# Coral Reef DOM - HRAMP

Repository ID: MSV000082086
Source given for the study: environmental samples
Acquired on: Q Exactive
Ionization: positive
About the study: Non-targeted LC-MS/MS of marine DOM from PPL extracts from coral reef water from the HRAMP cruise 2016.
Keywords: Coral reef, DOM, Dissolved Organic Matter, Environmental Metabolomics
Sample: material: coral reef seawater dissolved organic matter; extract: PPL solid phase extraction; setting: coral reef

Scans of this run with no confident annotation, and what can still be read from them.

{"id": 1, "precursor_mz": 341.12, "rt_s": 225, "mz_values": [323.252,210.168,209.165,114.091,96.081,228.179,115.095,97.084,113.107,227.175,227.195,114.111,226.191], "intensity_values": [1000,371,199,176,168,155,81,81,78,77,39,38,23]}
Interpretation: By mass alone: 114.091 C6H12NO+, 113.107 C6H13N2+, 96.081 C6H10N+. No confident formula. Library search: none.

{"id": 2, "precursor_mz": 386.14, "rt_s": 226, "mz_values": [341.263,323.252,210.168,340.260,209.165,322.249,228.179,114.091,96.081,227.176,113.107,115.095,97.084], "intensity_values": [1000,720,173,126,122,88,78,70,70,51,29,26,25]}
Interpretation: By mass alone: 114.091 C6H12NO+, 96.081 C6H10N+. No confident formula. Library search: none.

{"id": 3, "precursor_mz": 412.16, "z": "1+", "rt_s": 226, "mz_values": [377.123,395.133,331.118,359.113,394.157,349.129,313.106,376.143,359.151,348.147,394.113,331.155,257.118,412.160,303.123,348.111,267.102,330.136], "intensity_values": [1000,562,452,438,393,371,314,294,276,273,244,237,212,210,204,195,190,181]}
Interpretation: No confident formula. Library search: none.

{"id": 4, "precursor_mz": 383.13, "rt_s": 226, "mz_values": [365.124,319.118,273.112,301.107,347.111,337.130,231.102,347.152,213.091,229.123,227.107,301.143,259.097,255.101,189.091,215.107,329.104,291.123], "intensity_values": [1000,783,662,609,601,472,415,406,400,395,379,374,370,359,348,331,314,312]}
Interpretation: Likely calcium adduct ion: CaC18H28O4Cl+.

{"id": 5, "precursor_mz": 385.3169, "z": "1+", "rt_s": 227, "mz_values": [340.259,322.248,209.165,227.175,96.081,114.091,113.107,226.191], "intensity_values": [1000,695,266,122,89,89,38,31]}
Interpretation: By mass alone: 114.091 C6H12NO+, 96.081 C6H10N+. No confident formula. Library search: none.

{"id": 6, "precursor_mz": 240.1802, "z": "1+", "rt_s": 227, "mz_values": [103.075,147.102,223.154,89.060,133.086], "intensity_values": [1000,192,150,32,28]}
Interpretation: No confident formula. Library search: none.

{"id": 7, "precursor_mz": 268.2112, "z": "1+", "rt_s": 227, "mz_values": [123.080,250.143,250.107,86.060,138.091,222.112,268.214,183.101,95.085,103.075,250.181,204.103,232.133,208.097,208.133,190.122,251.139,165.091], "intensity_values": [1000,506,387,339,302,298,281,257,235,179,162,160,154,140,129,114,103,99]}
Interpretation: No confident formula. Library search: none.

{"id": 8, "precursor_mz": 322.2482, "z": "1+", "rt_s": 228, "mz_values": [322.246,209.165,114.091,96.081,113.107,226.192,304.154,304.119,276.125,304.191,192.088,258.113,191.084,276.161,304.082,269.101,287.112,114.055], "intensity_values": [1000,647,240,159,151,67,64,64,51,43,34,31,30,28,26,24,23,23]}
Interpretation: By mass alone: 114.091 C6H12NO+, 113.107 C6H13N2+, 96.081 C6H10N+. No confident formula. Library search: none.

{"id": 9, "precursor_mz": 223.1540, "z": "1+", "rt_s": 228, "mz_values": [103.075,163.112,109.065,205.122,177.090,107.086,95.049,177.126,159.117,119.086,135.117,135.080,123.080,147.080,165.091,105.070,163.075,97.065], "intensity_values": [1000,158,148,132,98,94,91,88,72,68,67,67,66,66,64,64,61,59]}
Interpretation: By mass alone: 103.075 C5H11O2+. No confident formula. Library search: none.

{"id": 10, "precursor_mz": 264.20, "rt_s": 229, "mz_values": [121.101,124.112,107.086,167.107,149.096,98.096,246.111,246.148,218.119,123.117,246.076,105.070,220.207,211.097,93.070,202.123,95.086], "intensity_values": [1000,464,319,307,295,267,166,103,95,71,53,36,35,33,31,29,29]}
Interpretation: No confident formula. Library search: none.

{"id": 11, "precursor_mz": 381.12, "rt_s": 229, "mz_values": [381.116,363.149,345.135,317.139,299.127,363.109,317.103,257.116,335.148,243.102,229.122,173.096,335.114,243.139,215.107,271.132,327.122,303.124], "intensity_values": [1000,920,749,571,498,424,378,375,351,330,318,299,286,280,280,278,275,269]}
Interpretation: No confident formula. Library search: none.

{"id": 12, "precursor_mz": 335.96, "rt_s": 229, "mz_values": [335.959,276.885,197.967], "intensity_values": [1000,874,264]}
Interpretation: Likely inorganic or metal-containing ion.

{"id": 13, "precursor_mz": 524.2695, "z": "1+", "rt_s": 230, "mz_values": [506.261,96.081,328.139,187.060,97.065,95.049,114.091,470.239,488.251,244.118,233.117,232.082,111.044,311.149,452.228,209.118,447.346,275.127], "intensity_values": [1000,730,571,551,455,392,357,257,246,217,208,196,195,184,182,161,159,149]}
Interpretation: By mass alone: 114.091 C6H12NO+, 111.044 C6H7O2+, 97.065 C6H9O+, 96.081 C6H10N+, 95.049 C6H7O+. No confident formula. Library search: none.

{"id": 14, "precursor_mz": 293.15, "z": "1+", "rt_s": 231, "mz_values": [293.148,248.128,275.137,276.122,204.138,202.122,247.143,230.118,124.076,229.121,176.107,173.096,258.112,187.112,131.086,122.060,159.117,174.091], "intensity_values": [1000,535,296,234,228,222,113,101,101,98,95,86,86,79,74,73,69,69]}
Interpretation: By mass alone: 159.117 C12H15+, 131.086 C10H11+, 124.076 C7H10NO+. No confident formula. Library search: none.

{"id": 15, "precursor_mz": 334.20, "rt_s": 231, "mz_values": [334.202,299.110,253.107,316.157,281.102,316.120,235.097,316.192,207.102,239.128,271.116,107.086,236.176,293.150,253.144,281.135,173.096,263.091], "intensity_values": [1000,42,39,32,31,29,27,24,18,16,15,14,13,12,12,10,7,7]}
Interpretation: By mass alone: 107.086 C8H11+. No confident formula. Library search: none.
